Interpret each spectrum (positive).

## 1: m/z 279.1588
Major: [149.0231 [C8H5O3+]]
Minor: [220.9725,229.9225,239.9200,254.0919]
Annotation: C16H23O4+; most likely C16H22O4 as [M+H]+. No structure assigned. This scan alone may not settle the call. Estimated probability 0.72. Eluted at 1.4 min.
Chance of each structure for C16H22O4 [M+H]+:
Dibutyl phthalate, CCCCOC(=O)c1ccccc1C(=O)OCCCC 22%
Diisobutyl phthalate, CC(C)COC(=O)c1ccccc1C(=O)OCC(C)C 7%
Octyl hydrogen phthalate, CCCCCCCCOC(=O)c1ccccc1C(=O)O 5%
something else 66%

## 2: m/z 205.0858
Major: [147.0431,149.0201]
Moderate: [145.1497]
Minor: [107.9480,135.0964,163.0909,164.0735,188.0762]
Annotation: Ion formula probably C12H13O3+. This scan alone may not settle the call. Some main peaks are unassigned, so the spectrum may be mixed. Eluted at 2.0 min.

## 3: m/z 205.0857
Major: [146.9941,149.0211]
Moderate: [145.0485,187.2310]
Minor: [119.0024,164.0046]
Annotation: Ion formula probably C12H13O3+. This scan alone may not settle the call. Some main peaks are unassigned, so the spectrum may be mixed. Eluted at 0.5 min.

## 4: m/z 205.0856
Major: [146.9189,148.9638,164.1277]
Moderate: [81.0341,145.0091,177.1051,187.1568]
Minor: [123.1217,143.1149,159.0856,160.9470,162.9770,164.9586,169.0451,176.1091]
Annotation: Ion formula probably C12H13O3+. This scan alone may not settle the call. Some main peaks are unassigned, so the spectrum may be mixed. Eluted at 1.1 min.

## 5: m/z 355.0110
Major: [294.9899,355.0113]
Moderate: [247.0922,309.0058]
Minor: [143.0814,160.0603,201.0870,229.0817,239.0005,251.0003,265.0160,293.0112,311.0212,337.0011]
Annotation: Mass differences fit CH2O2 to 309.0058, C2H4O2 to 294.9899. By mass alone: 143.0814 C6H11N2O2+. No formula scored well. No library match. Eluted at 2.1 min.

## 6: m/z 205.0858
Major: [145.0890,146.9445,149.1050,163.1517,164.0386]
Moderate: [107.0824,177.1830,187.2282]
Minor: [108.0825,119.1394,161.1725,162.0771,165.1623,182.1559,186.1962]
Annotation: Ion formula probably C12H13O3+. This scan alone may not settle the call. Some main peaks are unassigned, so the spectrum may be mixed. Eluted at 0.7 min.

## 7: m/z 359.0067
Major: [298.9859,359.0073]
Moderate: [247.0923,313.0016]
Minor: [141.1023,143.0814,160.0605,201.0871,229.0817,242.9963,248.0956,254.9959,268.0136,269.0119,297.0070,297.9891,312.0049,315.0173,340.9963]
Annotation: Mass differences fit CH2O2 to 313.0016, C2H4O2 to 298.9859. By mass alone: 143.0814 C6H11N2O2+. No formula scored well. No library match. Eluted at 2.2 min.

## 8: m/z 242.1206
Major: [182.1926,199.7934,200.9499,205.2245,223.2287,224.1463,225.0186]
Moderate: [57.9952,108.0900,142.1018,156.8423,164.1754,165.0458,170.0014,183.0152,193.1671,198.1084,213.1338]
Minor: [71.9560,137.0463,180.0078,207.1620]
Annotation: Ion formula probably C12H20NO2S+. This scan alone may not settle the call. Some main peaks are unassigned, so the spectrum may be mixed. Eluted at 1.3 min.

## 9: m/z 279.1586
Major: [149.0230 [C8H5O3+]]
Minor: [95.0856 [C7H11+],201.0443,222.0334,229.9233,239.9194,241.1004,249.9020,256.9774,264.9561,266.9705]
Annotation: Composition C16H23O4+; not identified further. This scan alone may not settle the call. Estimated probability 0.98. Eluted at 0.4 min.
Chance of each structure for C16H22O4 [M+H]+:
Diisobutyl phthalate, CC(C)COC(=O)c1ccccc1C(=O)OCC(C)C 23%
Octyl hydrogen phthalate, CCCCCCCCOC(=O)c1ccccc1C(=O)O 5%
Dibutyl phthalate, CCCCOC(=O)c1ccccc1C(=O)OCCCC 5%
something else 67%

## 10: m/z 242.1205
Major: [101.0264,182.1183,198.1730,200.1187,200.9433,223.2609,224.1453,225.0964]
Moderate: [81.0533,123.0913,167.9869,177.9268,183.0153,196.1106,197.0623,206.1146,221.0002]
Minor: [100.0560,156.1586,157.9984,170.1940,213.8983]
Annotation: Mass differences fit C2H7N to 197.0623. No formula scored well. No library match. Eluted at 1.7 min.

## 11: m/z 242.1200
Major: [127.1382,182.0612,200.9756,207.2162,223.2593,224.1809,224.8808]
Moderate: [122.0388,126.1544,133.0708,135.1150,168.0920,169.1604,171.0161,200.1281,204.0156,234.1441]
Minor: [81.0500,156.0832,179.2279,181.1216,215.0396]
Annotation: Ion formula probably C12H20NO2S+. This scan alone may not settle the call. Some main peaks are unassigned, so the spectrum may be mixed. Eluted at 1.1 min.

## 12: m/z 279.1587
Major: [149.0231 [C8H5O3+]]
Annotation: C16H23O4+; most likely C16H22O4 as [M+H]+. No structure assigned. Estimated probability 0.77. Eluted at 2.1 min.
Chance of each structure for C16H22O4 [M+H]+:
Dibutyl phthalate, CCCCOC(=O)c1ccccc1C(=O)OCCCC 27%
Diisobutyl phthalate, CC(C)COC(=O)c1ccccc1C(=O)OCC(C)C 7%
Octyl hydrogen phthalate, CCCCCCCCOC(=O)c1ccccc1C(=O)O 6%
something else 60%

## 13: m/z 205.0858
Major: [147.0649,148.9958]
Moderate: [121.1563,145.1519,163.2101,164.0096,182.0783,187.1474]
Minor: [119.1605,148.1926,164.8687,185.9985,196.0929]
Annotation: Ion formula probably C12H13O3+. This scan alone may not settle the call. Some main peaks are unassigned, so the spectrum may be mixed. Eluted at 1.5 min.

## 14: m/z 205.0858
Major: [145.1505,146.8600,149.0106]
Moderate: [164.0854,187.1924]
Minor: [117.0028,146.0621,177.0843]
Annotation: Likely inorganic or metal-containing ion. This scan alone may not settle the call. Estimated probability 0.78. Eluted at 1.7 min.

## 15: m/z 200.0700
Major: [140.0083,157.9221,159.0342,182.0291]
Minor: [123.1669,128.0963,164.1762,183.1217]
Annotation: Ion formula probably C12H10NO2+. This scan alone may not settle the call. Some main peaks are unassigned, so the spectrum may be mixed. Eluted at 0.6 min.

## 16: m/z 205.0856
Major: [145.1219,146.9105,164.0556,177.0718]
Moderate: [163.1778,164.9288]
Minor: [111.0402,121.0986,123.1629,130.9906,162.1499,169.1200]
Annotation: Likely inorganic or metal-containing ion. This scan alone may not settle the call. Estimated probability 0.78. Eluted at 0.2 min.

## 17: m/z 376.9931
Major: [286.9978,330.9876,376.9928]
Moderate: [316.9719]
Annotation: Mass differences fit CH2O2 to 330.9876, C2H4O2 to 316.9719. Formula candidates: C13H11Cl2N2O7+ (88% of fragment height); C14H10NaO9S+ (88% of fragment height). Top candidate: [M+H]+ of C13H10Cl2N2O7. Under C13H11Cl2N2O7+: peaks explained: 330.9876 C12H9Cl2N2O5+, 316.9719 C11H7Cl2N2O5+, 286.9978 C11H9Cl2N2O3+. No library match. Eluted at 2.2 min.

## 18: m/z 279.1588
Major: [149.0232 [C8H5O3+]]
Minor: [220.9714,229.9211,239.9200]
Annotation: C16H23O4+; most likely C16H22O4 as [M+H]+. No structure assigned. Estimated probability 0.92. Eluted at 1.7 min.
Chance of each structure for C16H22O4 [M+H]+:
Dibutyl phthalate, CCCCOC(=O)c1ccccc1C(=O)OCCCC 30%
Diisobutyl phthalate, CC(C)COC(=O)c1ccccc1C(=O)OCC(C)C 8%
MEHP, CCCCC(CC)COC(=O)c1ccccc1C(=O)O 5%
Octyl hydrogen phthalate, CCCCCCCCOC(=O)c1ccccc1C(=O)O 5%
something else 52%

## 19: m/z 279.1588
Major: [149.0231 [C8H5O3+]]
Minor: [95.0853,109.1006 [C8H13+],158.9014,220.9719,229.9236,239.9200,261.2190]
Annotation: C16H23O4+; most likely C16H22O4 as [M+H]+. No structure assigned. Likely class: Benzene and substituted derivatives. Estimated probability 0.90. Eluted at 1.2 min.
Chance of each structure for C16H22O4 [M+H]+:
Dibutyl phthalate, CCCCOC(=O)c1ccccc1C(=O)OCCCC 30%
Diisobutyl phthalate, CC(C)COC(=O)c1ccccc1C(=O)OCC(C)C 8%
MEHP, CCCCC(CC)COC(=O)c1ccccc1C(=O)O 5%
Octyl hydrogen phthalate, CCCCCCCCOC(=O)c1ccccc1C(=O)O 5%
something else 52%

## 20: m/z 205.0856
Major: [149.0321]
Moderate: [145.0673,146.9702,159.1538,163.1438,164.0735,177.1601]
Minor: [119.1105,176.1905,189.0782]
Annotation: Ion formula probably C12H13O3+. This scan alone may not settle the call. Some main peaks are unassigned, so the spectrum may be mixed. Eluted at 1.8 min.

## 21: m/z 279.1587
Major: [149.0232 [C8H5O3+]]
Minor: [109.1004 [C8H13+],137.0979,220.9715,229.9244,239.9195,261.2208,266.9709]
Annotation: C16H23O4+; most likely C16H22O4 as [M+H]+. No structure assigned. This scan alone may not settle the call. Estimated probability 0.75. Eluted at 0.8 min.
Chance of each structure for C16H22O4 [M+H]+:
Diisobutyl phthalate, CC(C)COC(=O)c1ccccc1C(=O)OCC(C)C 7%
Octyl hydrogen phthalate, CCCCCCCCOC(=O)c1ccccc1C(=O)O 5%
Dibutyl phthalate, CCCCOC(=O)c1ccccc1C(=O)OCCCC 5%
something else 83%

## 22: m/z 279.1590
Major: [149.0231 [C8H5O3+]]
Moderate: [239.9193]
Minor: [95.0854 [C7H11+],229.9243,249.9100,256.9764,266.9735]
Annotation: C16H23O4+; most likely C16H22O4 as [M+H]+. No structure assigned. This scan alone may not settle the call. Estimated probability 0.90. Eluted at 0.0 min.
Chance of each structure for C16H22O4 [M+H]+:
Dibutyl phthalate, CCCCOC(=O)c1ccccc1C(=O)OCCCC 29%
Diisobutyl phthalate, CC(C)COC(=O)c1ccccc1C(=O)OCC(C)C 9%
MEHP, CCCCC(CC)COC(=O)c1ccccc1C(=O)O 6%
Octyl hydrogen phthalate, CCCCCCCCOC(=O)c1ccccc1C(=O)O 4%
something else 52%

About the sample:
Organism: Homo sapiens
Acquired on: LTQ Velos ETD
Sample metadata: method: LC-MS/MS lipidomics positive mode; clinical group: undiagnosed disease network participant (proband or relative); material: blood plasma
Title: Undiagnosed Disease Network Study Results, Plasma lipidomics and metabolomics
